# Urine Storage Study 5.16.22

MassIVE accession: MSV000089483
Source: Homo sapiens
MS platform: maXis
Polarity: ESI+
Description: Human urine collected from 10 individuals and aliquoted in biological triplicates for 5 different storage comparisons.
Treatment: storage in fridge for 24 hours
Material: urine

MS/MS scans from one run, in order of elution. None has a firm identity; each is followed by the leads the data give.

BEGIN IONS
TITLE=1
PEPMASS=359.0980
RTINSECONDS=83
105.0328 999 C7H5O+
106.0359 63
111.0429 63 C6H7O2+
139.0735 39
165.0546 82 C9H9O3+
165.0916 31
180.0650 267
181.0702 55
183.0654 151 C9H11O4+
185.0695 63
END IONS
Best ion formula, uncertain: C15H19O10+.

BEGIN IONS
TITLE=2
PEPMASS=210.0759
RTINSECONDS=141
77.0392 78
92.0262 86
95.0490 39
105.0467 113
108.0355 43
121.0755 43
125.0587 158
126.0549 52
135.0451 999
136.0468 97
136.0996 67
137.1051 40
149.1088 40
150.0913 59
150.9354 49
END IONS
Best ion formula, uncertain: C10H12NO4+. This ion alone may not settle the call.

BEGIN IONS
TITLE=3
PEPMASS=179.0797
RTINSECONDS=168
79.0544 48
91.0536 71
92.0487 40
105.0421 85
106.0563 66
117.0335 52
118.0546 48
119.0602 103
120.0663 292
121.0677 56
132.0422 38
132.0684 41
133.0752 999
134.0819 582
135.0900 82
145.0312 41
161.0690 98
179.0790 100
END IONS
Small ions: 133.0752 C8H9N2+, 119.0602 C7H7N2+, 91.0536 C7H7+.

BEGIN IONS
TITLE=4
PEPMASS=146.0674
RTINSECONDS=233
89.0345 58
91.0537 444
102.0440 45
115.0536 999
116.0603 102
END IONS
No annotation.

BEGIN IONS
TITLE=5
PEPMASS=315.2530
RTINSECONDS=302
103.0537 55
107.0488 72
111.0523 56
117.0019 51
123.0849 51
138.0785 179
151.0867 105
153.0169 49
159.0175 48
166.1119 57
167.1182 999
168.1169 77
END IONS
Small ions: 103.0537 C8H7+.
